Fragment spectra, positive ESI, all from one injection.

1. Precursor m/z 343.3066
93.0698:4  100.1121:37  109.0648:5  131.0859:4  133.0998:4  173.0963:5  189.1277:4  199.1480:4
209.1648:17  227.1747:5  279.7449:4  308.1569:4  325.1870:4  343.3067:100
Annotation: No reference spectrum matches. No formula scored well. Small ions: 131.0859 C10H11+, 109.0648 C7H9O+, 100.1121 C6H14N+, 93.0698 C7H9+. RT 284 s.

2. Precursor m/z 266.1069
134.0460:3  165.0226:3  175.0979:1  182.0495:100 [C6H8N5S+ (piece *Nc1nc(SC)nc2nc[nH]c12)]  194.0488:3  200.0930:1  205.0547:2  220.1342:2
231.0700:7 [C11H11N4S+ loss of H2O + NH3]  248.0967:17 [C11H14N5S+ loss of H2O]  248.1288:4  266.1074:70 [C11H16N5OS+ (precursor)]
Annotation: [M+H]+ of C11H15N5OS, probably CSc1nc(NCC=C(C)CO)c2[nH]cnc2n1. Class: Imidazopyrimidines. Confidence 0.80. RT 284 s.
Candidates for C11H15N5OS [M+H]+, with the chance of each: CSc1nc(NCC=C(C)CO)c2[nH]cnc2n1: 0.80; other: 0.20

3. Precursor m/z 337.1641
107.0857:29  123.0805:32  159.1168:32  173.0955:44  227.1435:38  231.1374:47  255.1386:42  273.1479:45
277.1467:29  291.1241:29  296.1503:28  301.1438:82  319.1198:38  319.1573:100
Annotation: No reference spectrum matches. No formula scored well. Precursor loses 2 H2O to 301.1438, CH2O2 + H2O to 273.1479. Small ions: 159.1168 C12H15+, 123.0805 C8H11O+, 107.0857 C8H11+. RT 284 s.

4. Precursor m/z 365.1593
109.0649:18 [C7H9O+]  171.1174:20 [C13H15+]  231.1492:20  241.1232:27 [C16H17O2+]  255.1383:19 [C17H19O2+]  281.1501:29  283.1337:23 [C18H19O3+ loss of CH6O4]  301.1442:42 [C18H21O4+ loss of CH2O2 + H2O]
319.1570:23  321.1822:28  329.1398:40  329.1775:19  347.1534:62  365.1644:100
Annotation: Ion C19H25O7+, likely [M+H]+ of C19H24O7; structure open. Confidence 0.81. RT 287 s.
Candidates for C19H24O7 [M+H]+, with the chance of each: 6alpha-hydroxyeurycomalactone, CC1=CC(=O)C(O)C2(C)C1C(O)C(=O)C1(C)C3C(=O)OC(C3C)C(O)C12: 0.38; CC1C2OC(=O)C1C1(C)C(=O)C=C3C4(C)OC4C(O)C(O)C3(C)C1C2O: 0.19; other: 0.43

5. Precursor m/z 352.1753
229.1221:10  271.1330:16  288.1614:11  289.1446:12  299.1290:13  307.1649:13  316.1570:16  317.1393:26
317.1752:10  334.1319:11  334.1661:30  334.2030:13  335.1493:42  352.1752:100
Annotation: Ion C18H26NO6+, likely [M+NH4]+ of C18H22O6; structure open. RT 287 s.

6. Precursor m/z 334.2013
93.0698:3 [C7H9+]  105.0701:3 [C8H9+]  119.0857:3 [C9H11+]  140.0708:6 [C7H10NO2+]  152.0702:3 [C8H10NO2+]  211.1120:3  262.2166:4 [C17H28NO+ loss of C2O3]  288.1960:4 [C18H26NO2+ loss of CH2O2]
293.1498:12  316.1562:9  316.1915:10 [C19H26NO3+ loss of H2O]  316.2257:3  317.1407:3  334.2014:100 [C19H28NO4+ (precursor)]
Annotation: Composition C19H28NO4+; not identified further. Confidence 0.98. RT 290 s.
Candidates for C19H27NO4 [M+H]+, with the chance of each: Drotebanol, COc1ccc2c(c1OC)C13CCN(C)C(C2)C1(O)CCC(O)C3: 0.23; CC12CCC3C(CC(N=O)C4(O)CC(=O)CCC34C)C1CCC2=O: 0.05; Methiosetin, CC(O)C1C(=O)C(=C(O)C2C(C)C=CC3CCCCC32)C(=O)N1C: 0.04; other: 0.68

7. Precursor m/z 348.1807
146.0963:35 [C10H12N+]  158.0965:10 [C11H12N+]  172.1117:13 [C12H14N+]  187.1353:32 [C13H17N+•]  200.1434:55 [C14H18N+]  214.1594:14 [C15H20N+]  272.2010:100  286.2172:14
302.2115:71  304.1908:99 [C18H26NO3+ loss of CO2]  307.1605:11  330.1331:10  330.1719:17  348.1819:85 [C19H26NO5+ (precursor)]
Annotation: Tentative composition C19H26NO5+. Confidence 0.71. RT 292 s.

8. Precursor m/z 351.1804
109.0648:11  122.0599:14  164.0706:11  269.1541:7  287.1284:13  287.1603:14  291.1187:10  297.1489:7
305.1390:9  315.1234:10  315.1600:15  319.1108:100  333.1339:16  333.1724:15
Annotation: Composition C19H27O6+; not identified further. This scan alone may not settle the call. Much of the strong signal is not assigned to this ion. RT 293 s.

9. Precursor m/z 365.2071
138.1277:18 [C9H16N+]  157.1011:15 [C12H13+]  171.1172:15 [C13H15+]  200.1434:18 [C14H18N+]  231.1388:13 [C15H19O2+]  273.1496:14  283.1335:16 [C18H19O3+ loss of CH10N2O2]  301.1445:29
304.1909:82 [C18H26NO3+ loss of CH3NO2]  319.1548:14 [C18H23O5+ loss of CH6N2]  329.1394:29  347.1495:40  348.1812:100 [C19H26NO5+ loss of NH3]  365.2052:57 [C19H29N2O5+ (precursor)]
Annotation: Composition C19H29N2O5+; not identified further. This scan alone may not settle the call. Confidence 0.96. RT 294 s.

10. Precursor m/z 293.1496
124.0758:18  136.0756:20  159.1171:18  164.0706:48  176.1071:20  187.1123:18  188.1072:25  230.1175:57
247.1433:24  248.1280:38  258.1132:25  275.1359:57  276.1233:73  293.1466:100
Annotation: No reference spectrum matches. No formula scored well. Precursor loses NH3 to 276.1233, H2O + NH3 to 258.1132, CH3NO to 248.1280, CH2O2 to 247.1433. Small ions: 159.1171 C12H15+, 136.0756 C8H10NO+, 124.0758 C7H10NO+. Commonly read as 136.0756 (tyrosine immonium), though other structures fit. RT 296 s.

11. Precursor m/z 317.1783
81.0700:12 [C6H9+]  83.0856:5 [C6H11+]  93.0699:9 [C7H9+]  95.0855:10 [C7H11+]  107.0855:7 [C8H11+]  121.0647:6 [C8H9O+]  121.1011:4 [C9H13+]  123.1168:7 [C9H15+]
135.0802:4 [C9H11O+]  163.0753:5 [C10H11O2+]  173.1324:7 [C13H17+]  181.0859:4 [C10H13O3+]  229.0893:5 [C11H17O3S+ loss of C5H12O]  317.1781:100 [C16H29O4S+ (precursor)]
Annotation: Tentative composition C16H29O4S+. Another ion of the same compound would help confirm this. Confidence 0.68. RT 296 s.

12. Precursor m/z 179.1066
93.0700:7 [C7H9+ loss of C4H6O2]  105.0697:11 [C8H9+ loss of C3H6O2]  107.0855:20 [C8H11+ loss of C3H4O2]  119.0858:8 [C9H11+ loss of C2H4O2]  121.0644:5 [C8H9O+ loss of C3H6O]  124.0758:6  133.0641:7 [C9H9O+ loss of C2H6O]  133.1011:42 [C10H13+ loss of CH2O2]
137.0959:9 [C9H13O+ loss of C2H2O]  146.9605:6  161.0599:7  161.0954:26 [C11H13O+ loss of H2O]  161.1074:9  179.1059:100 [C11H15O2+ (precursor)]
Annotation: Ion C11H15O2+, likely [M+H]+ of C11H14O2; structure open. Confidence 0.76. RT 298 s.
Candidates, with the chance of each: Loliolide, CC1(C)CC(O)CC2(C)OC(=O)C=C12 as [M+H-H2O]+: 0.19; 4a,7-dimethyl-6,8a-dihydro-5H-chromen-2-one, CC1=CC2OC(=O)C=CC2(C)CC1 as [M+H]+: 0.04; other: 0.77

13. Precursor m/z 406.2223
169.0860:2 [C9H13O3+]  176.1435:10 [C12H18N+]  300.1962:2 [C19H26NO2+]  311.1276:2 [C19H19O4+ loss of C3H13NO2]  328.1909:9 [C20H26NO3+ loss of C2H6O3]  342.2103:3  346.2015:2 [C20H28NO4+ loss of C2H4O2]  347.1504:2
356.1866:5 [C21H26NO4+ loss of CH6O2]  371.1487:2  388.1709:3  388.2167:11  389.1624:4  406.2226:100 [C22H32NO6+ (precursor)]
Annotation: Ion C22H32NO6+, likely [M+H]+ of C22H31NO6; structure open. Confidence 0.77. RT 300 s.

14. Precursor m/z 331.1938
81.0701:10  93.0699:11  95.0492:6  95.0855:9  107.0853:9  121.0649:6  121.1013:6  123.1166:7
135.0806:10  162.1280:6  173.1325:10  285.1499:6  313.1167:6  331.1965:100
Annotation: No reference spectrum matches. No formula scored well. Small ions: 173.1325 C13H17+, 162.1280 C11H16N+, 123.1166 C9H15+, 121.1013 C9H13+, 121.0649 C8H9O+, 107.0853 C8H11+, 95.0855 C7H11+, 95.0492 C6H7O+, 93.0699 C7H9+, 81.0701 C6H9+. RT 302 s.

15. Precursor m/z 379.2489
80.0547:17  89.0598:100  95.0856:15 [C7H11+]  99.0441:29 [C5H7O2+]  102.0677:25  133.0859:77  135.0806:14 [C9H11O+]  141.0912:33 [C8H13O2+]
177.1122:19  241.1228:15  297.1494:22  315.1599:21  343.1543:30  361.1669:43
Annotation: Tentative composition C22H35O5+. This scan alone may not settle the call. Confidence 0.66. RT 303 s.

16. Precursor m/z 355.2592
107.0856:7 [C8H11+]  157.1012:7 [C12H13+]  173.0964:6 [C12H13O+]  273.1483:7  277.0334:7  305.0291:7  307.2378:7 [C18H31N2O2+ loss of CH4O2]  319.1541:9
319.2382:22 [C19H31N2O2+ loss of 2 H2O]  320.1541:7  337.0549:8  337.2496:25 [C19H33N2O3+ loss of H2O]  338.1642:9  355.2597:100 [C19H35N2O4+ (precursor)]
Annotation: Ion C19H35N2O4+, likely [M+H]+ of C19H34N2O4; structure open. Confidence 0.70. RT 303 s.

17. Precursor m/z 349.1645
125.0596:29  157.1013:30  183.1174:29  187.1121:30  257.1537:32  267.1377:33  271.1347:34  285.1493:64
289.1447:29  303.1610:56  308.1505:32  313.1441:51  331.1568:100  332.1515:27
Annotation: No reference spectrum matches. No formula scored well. Precursor loses 2 H2O to 313.1441, C2H4O2 to 289.1447, CH2O2 + H2O to 285.1493, C6H10O5 to 187.1121. Small ions: 157.1013 C12H13+, 125.0596 C7H9O2+. RT 305 s.

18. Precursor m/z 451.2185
93.0702:6 [C7H9+]  123.0803:4 [C8H11O+]  161.0951:5  211.1107:4  229.1341:26 [C14H17N2O+]  256.1437:5 [C15H18N3O+]  345.1812:56 [C19H25N2O4+]  363.1920:38 [C19H27N2O5+ loss of C2H4N2O2]
369.1695:5  372.1921:21 [C20H26N3O4+ loss of CH5NO3]  390.2031:13 [C20H28N3O5+ loss of CH3NO2]  415.1789:5  433.1895:6  434.1924:100 [C21H28N3O7+ loss of NH3]
Annotation: Tentative composition C21H31N4O7+. Confidence 0.55. RT 307 s.

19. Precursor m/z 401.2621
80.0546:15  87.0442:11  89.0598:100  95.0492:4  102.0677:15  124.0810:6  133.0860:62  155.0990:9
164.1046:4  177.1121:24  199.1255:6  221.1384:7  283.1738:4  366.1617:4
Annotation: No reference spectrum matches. No formula scored well. Small ions: 133.0860 C6H13O3+, 89.0598 C4H9O2+, 87.0442 C4H7O2+. Commonly read as 133.0860 (polyethylene glycol unit), 89.0598 (polyethylene glycol unit), though other structures fit. RT 309 s.

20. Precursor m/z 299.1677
81.0700:20 [C6H9+]  83.0856:7 [C6H11+]  93.0698:13 [C7H9+]  95.0856:17 [C7H11+]  105.0699:8 [C8H9+]  107.0855:17 [C8H11+]  121.0652:8 [C8H9O+]  121.1013:7 [C9H13+]
123.1167:12 [C9H15+]  131.0161:10 [C5H7O2S+]  131.0854:7 [C10H11+]  143.0164:16 [C6H7O2S+]  173.1326:21 [C13H17+]  299.1680:100 [C16H27O3S+ (precursor)]
Annotation: Tentative composition C16H27O3S+. Confidence 0.75. RT 310 s.

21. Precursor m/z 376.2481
107.0859:2 [C8H11+]  119.0859:2 [C9H11+]  153.0915:2 [C9H13O2+]  204.1746:6 [C14H22N+]  206.1174:2 [C12H16NO2+]  234.1490:21 [C14H20NO2+]  323.1489:2  330.2063:2 [C20H28NO3+ loss of C2H6O]
335.1521:3  348.2155:2  358.1664:4  358.2040:2  358.2390:4  376.2489:100 [C22H34NO4+ (precursor)]
Annotation: [M+H]+ of C22H33NO4, probably Neotuberostemonine, CCC1C2CCCCN3C(C4CC(C)C(=O)O4)CC(C4C(C)C(=O)OC14)C23. Confidence 0.78. RT 310 s.
Candidates for C22H33NO4 [M+H]+, with the chance of each: Neotuberostemonine, CCC1C2CCCCN3C(C4CC(C)C(=O)O4)CC(C4C(C)C(=O)OC14)C23: 0.78; other: 0.22

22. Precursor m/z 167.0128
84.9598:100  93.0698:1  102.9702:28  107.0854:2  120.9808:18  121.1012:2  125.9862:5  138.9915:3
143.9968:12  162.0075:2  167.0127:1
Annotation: Likely inorganic or metal-containing ion. Confidence 0.80. RT 313 s.

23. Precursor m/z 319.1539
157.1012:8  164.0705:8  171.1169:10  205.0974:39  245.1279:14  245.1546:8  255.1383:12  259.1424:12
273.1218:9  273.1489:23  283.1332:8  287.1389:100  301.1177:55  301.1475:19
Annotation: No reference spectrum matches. No formula scored well. Precursor loses CH2O2 to 273.1489, CH2O2 + H2O to 255.1383. Small ions: 171.1169 C13H15+, 157.1012 C12H13+. RT 314 s.

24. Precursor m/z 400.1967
161.0961:24 [C11H13O+]  215.1077:21 [C14H15O2+]  301.1448:35  305.1389:23 [C17H21O5+ loss of C2H9NO3]  319.1552:46  329.1402:34  329.1759:22  337.1671:31
347.1497:56 [C19H23O6+ loss of 2 H2O + NH3]  347.1861:23  359.1502:34  365.1218:27  365.1610:100  383.1691:45 [C19H27O8+ loss of NH3]
Annotation: Ion C19H30NO8+, likely [M+NH4]+ of C19H26O8; structure open. Confidence 0.93. RT 316 s.

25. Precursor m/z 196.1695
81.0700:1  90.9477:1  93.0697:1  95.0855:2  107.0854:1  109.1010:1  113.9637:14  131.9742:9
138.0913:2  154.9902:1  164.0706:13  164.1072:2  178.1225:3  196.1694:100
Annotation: Tentative composition C12H22NO+. This spectrum alone may not be enough to confirm it. RT 320 s.

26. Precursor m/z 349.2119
145.1007:2  147.0916:30 [C9H11N2+]  171.1165:2  173.0959:2  225.1274:2  239.1422:2  243.1385:3  267.1385:2
281.1496:100 [C14H21N2O4+ loss of C5H8]  285.1483:3  303.1610:2  313.1439:4  331.1557:6  349.2126:79 [C19H29N2O4+ (precursor)]
Annotation: Tentative composition C19H29N2O4+. Confidence 0.58. RT 320 s.

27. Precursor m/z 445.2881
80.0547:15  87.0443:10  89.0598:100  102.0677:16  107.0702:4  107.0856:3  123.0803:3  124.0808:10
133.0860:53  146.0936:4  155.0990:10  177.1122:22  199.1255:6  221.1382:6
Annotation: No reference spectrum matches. No formula scored well. Small ions: 133.0860 C6H13O3+, 89.0598 C4H9O2+, 87.0443 C4H7O2+. Commonly read as 133.0860 (polyethylene glycol unit), 89.0598 (polyethylene glycol unit), though other structures fit. RT 321 s.

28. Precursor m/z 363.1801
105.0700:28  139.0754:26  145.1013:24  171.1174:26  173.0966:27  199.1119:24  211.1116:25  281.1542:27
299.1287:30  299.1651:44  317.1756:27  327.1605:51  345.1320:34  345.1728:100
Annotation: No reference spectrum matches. No formula scored well. Precursor loses CH2O2 to 317.1756, CH2O2 + H2O to 299.1651. Small ions: 145.1013 C11H13+, 139.0754 C8H11O2+, 105.0700 C8H9+. RT 322 s.

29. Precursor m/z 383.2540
83.0493:6 [C5H7O+]  105.0697:6 [C8H9+]  109.0647:6 [C7H9O+]  177.0909:5 [C11H13O2+]  259.1323:5  265.2278:61 [C16H29N2O+]  283.2379:31 [C16H31N2O2+]  319.1542:6
329.1372:5  347.1490:8  365.1625:7  365.2449:10  366.1593:8  383.2542:100 [C20H35N2O5+ (precursor)]
Annotation: Ion C20H35N2O5+, likely [M+H]+ of C20H34N2O5; structure open. Confidence 0.88. RT 322 s.

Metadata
Source given for the study: environmental samples
Acquired on: Q Exactive
Preparation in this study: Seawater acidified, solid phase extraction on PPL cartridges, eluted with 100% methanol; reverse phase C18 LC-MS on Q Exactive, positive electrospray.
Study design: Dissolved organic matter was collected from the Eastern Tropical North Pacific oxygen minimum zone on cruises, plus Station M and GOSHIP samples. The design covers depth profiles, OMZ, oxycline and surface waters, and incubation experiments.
Extract: solid phase extraction (PPL), methanol
Material: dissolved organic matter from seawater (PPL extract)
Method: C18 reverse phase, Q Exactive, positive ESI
Dataset: Lab ETNP 2017 and 2018
